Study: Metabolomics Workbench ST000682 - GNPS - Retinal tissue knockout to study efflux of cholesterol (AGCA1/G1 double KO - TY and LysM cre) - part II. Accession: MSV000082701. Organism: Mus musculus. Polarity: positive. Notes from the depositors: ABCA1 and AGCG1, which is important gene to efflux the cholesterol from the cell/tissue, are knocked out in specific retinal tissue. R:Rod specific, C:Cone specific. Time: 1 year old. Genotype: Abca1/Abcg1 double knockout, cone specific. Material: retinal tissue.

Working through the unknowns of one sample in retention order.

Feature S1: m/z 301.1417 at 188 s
149.023; 0.25 <C8H5O3+>
150.026; 0.08
151.028; 0.11
205.087; 0.01 <C12H13O3+ loss of C4H9NaO>
206.086; 0.01
207.095; 0.03
219.061; 0.01
279.094; 0.01
279.154; 0.01
281.135; 0.01
281.165; 0.02
281.198; 0.01
301.141; 1.00 <C16H22NaO4+ precursor>
-> Likely formula C16H22O4 ([M+Na]+, ion C16H22NaO4+). Likely class: Benzene and substituted derivatives.
Ranked candidates for C16H22O4 [M+Na]+: Dibutyl phthalate, CCCCOC(=O)c1ccccc1C(=O)OCCCC 0.30; Diisobutyl phthalate, CC(C)COC(=O)c1ccccc1C(=O)OCC(C)C 0.11; Dibutyl terephthalate, CCCCOC(=O)c1ccc(C(=O)OCCCC)cc1 0.08; not listed 0.51

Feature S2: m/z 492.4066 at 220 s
102.127; 0.47 <C6H16N+>
149.023; 0.07 <C8H5O3+>
267.266; 0.04
298.309; 0.09 <C19H40NO+>
312.330; 0.05
341.306; 0.29 <C21H41O3+>
359.316; 0.16 <C21H43O4+>
376.348; 0.03
381.236; 0.04
381.298; 1.00 <C23H41O4+>
381.428; 0.03
391.282; 0.09 <C24H39O4+>
397.188; 0.05
397.230; 0.03
397.288; 0.05
397.326; 0.05
418.345; 0.03
419.234; 0.03
419.374; 0.05
436.347; 0.12
436.400; 0.03
475.295; 0.07
-> Ion formula probably C30H54NO4+.

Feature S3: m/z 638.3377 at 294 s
335.177; 0.02
453.123; 0.04
509.186; 0.16 <C25H35O7P2+>
535.238; 0.02
565.248; 0.24 <C29H43O7P2+ loss of C4H11N>
591.300; 0.02
621.310; 1.00 <C33H51O7P2+ loss of NH3>
638.338; 0.19 <C33H54NO7P2+ precursor>
-> Ion formula probably C33H54NO7P2+.
Ranked candidates for C33H50O7P2 [M+NH4]+: CC(C)(C)c1ccc(OP2OCC3(CO2)COP(=O)(Oc2ccc(C(C)(C)C)cc2C(C)(C)C)OC3)c(C(C)(C)C)c1 0.39; not listed 0.61

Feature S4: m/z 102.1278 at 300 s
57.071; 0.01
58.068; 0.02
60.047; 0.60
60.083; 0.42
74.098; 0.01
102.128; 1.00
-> Ion formula probably C6H16N+.

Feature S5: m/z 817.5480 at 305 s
163.110; 0.10 <C9H13N3+•>
184.072; 0.18 <C7H10N3O3+>
219.174; 0.17 <C15H23O+>
413.270; 0.05
470.227; 0.04 <C25H32N3O6+>
526.295; 0.03 <C34H40NO4+>
576.272; 0.12 <C32H38N3O7+>
632.335; 0.24 <C36H46N3O7+>
638.468; 0.02
675.547; 0.12 <C44H71N2O3+>
688.396; 0.60 <C40H54N3O7+>
691.420; 0.03
693.379; 0.02
693.515; 0.02
697.530; 0.14
702.510; 0.13 <C45H68NO5+>
711.508; 0.46
722.434; 0.16
722.532; 0.58 <C45H72NO6+ loss of C3HN3O>
744.451; 0.25
800.519; 0.06 <C48H70N3O7+ loss of NH3>
817.549; 1.00 <C48H73N4O7+ precursor>
-> Ion formula probably C48H73N4O7+. A better scan would help confirm this.

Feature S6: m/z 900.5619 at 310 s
184.073; 0.02
313.271; 0.05
599.504; 1.00 <C39H67O4+>
623.504; 0.80
693.482; 0.03
701.561; 0.20 <C44H78O4P+>
715.470; 0.03
839.462; 0.03
859.530; 0.15 <C45H80O13P+ loss of C2H3N>
876.556; 0.69
883.539; 0.14
898.464; 0.02
898.532; 0.19
900.562; 0.27 <C47H83NO13P+ precursor>
-> Composition C47H83NO13P+; not identified further. A better scan would help confirm this.

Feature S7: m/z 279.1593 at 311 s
121.029; 0.08 <C7H5O2+>
149.023; 1.00 <C8H5O3+>
205.086; 0.17 <C12H13O3+ loss of C4H10O>
279.159; 0.11 <C16H23O4+ precursor>
-> [M+H]+ of C16H22O4; a weak lead is Dibutyl phthalate, CCCCOC(=O)c1ccccc1C(=O)OCCCC or something close to it. Likely class: Benzene and substituted derivatives.
Ranked candidates for C16H22O4 [M+H]+: Octyl hydrogen phthalate, CCCCCCCCOC(=O)c1ccccc1C(=O)O 0.30; Dibutyl phthalate, CCCCOC(=O)c1ccccc1C(=O)OCCCC 0.16; Diisobutyl phthalate, CC(C)COC(=O)c1ccccc1C(=O)OCC(C)C 0.06; Butyl isobutyl phthalate, CCCCOC(=O)c1ccccc1C(=O)OCC(C)C 0.04; not listed 0.44

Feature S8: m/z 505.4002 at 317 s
59.063; 0.52
149.023; 1.00 <C8H5O3+>
167.034; 0.09 <C8H7O4+>
279.156; 0.06
289.180; 0.05 <C18H25O3+>
307.193; 0.17
352.360; 0.04
391.284; 0.26 <C24H39O4+>
447.349; 0.68 <C28H47O4+ loss of C2H6N2>
505.403; 0.26 <C30H53N2O4+ precursor>
-> Ion formula probably C30H53N2O4+. Another ion of the same compound would help confirm this.

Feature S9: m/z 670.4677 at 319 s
119.085; 0.22 <C9H11+>
385.296; 0.03
519.368; 0.05 <C31H51O6+>
533.346; 0.03
595.318; 0.05
651.380; 0.08
653.442; 1.00 <C40H61O7+ loss of NH3>
670.469; 0.53 <C40H64NO7+ precursor>
-> Likely formula C40H60O7 ([M+NH4]+, ion C40H64NO7+).
Ranked candidates for C40H60O7 [M+NH4]+: CCCCCCCCCCCCCCCCCC(=O)OCC(O)C1OC(c2ccc(C)cc2)OC2COC(c3ccc(C)cc3)OC21 0.30; CCCCCCCCCCCCCCCCCC(=O)OCC(O)C1OC(c2ccc(C)c(C)c2)OC2COC(c3ccccc3)OC21 (in silico) 0.03; CCCCCCCCCCCCCCCC(=O)OCC(O)C1OC(c2ccc(CC)cc2)OC2COC(c3ccc(CC)cc3)OC21 (in silico) 0.03; not listed 0.64

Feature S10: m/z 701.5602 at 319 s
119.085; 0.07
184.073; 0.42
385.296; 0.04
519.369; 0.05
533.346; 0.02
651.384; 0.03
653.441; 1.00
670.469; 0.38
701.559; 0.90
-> Composition C39H78N2O6P+; not identified further. Much of the strong signal is not assigned to this ion.

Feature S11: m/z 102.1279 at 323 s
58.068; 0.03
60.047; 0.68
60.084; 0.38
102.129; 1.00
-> Ion formula probably C6H16N+.

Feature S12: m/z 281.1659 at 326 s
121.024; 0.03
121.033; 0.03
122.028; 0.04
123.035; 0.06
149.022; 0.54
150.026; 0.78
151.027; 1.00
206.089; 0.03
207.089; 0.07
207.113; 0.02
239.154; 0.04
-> Ion formula probably C16H23O4+. The selected precursor is its M+2 isotope peak.

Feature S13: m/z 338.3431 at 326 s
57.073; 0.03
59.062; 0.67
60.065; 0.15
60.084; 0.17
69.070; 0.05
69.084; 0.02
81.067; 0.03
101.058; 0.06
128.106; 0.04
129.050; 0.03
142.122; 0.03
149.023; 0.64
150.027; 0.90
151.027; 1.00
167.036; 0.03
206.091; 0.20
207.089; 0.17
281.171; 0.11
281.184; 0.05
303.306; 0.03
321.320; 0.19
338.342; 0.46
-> Ion formula probably C22H44NO+. The call may need more than this one scan. Much of the strong signal is not assigned to this ion.

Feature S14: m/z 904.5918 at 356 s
184.074; 0.16 <C5H15NO4P+>
341.306; 0.05 <C21H41O3+>
627.536; 0.88 <C41H71O4+>
856.588; 1.00
887.568; 0.18 <C47H84O13P+ loss of NH3>
904.587; 0.22 <C47H87NO13P+ precursor>
-> Ion formula probably C47H87NO13P+. Likely class: Glycerophospholipids.

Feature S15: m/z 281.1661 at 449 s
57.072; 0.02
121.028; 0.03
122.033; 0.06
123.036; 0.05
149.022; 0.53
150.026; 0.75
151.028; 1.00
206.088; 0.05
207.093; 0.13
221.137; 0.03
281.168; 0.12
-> Ion formula probably C16H23O4+. The selected precursor is its M+2 isotope peak.
